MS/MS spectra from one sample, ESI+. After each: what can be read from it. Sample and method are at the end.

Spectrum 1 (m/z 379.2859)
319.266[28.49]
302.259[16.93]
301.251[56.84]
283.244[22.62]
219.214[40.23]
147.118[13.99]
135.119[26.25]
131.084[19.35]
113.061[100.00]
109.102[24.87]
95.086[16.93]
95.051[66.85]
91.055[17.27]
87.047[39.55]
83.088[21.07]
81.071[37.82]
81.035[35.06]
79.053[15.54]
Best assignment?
C23H39O4+; most likely C23H38O4 as [M+H]+. No structure assigned. Estimated probability 0.83. Eluted at 346 s.
Peak formulas, by exact mass: 81.071: C6H9+; 91.055: C7H7+; 95.051: C6H7O+; 95.086: C7H11+; 109.102: C8H13+; 113.061: C6H9O2+; 147.118: C11H15+; 283.244: C21H31+ (loss of C2H8O4); 319.266: C21H35O2+ (loss of C2H4O2)
Possible structures for C23H38O4 [M+H]+ (probability): Persenone A, CCCCCC=CCC=CCCCCCC=CC(=O)CC(O)COC(C)=O (0.51); none of these (0.49)

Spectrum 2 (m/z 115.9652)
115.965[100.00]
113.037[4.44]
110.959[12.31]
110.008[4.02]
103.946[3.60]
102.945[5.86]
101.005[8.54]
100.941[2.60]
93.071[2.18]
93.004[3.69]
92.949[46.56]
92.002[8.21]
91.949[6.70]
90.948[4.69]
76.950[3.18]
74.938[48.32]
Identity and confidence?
Reads as inorganic or metal-containing ion. Estimated probability 0.80. Eluted at 761 s.

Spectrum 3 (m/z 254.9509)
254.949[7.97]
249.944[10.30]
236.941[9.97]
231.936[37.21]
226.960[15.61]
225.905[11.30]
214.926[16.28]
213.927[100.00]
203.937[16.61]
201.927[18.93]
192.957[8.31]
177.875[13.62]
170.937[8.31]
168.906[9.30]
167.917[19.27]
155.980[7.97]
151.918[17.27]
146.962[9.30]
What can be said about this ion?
Reads as inorganic or metal-containing ion. This scan alone may not settle the call. Estimated probability 0.69. Eluted at 660 s.

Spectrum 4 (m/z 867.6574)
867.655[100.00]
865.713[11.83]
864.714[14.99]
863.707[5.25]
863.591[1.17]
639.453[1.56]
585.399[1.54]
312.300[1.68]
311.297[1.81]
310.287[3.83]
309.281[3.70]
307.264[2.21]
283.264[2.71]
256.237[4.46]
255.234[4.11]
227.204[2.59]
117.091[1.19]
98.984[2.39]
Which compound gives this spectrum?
No annotation. Eluted at 545 s.

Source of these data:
Organism or sample type: Homo sapiens
Acquired on: maXis
This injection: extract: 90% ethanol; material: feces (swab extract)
Dataset: AMG 500 09202016
Tags: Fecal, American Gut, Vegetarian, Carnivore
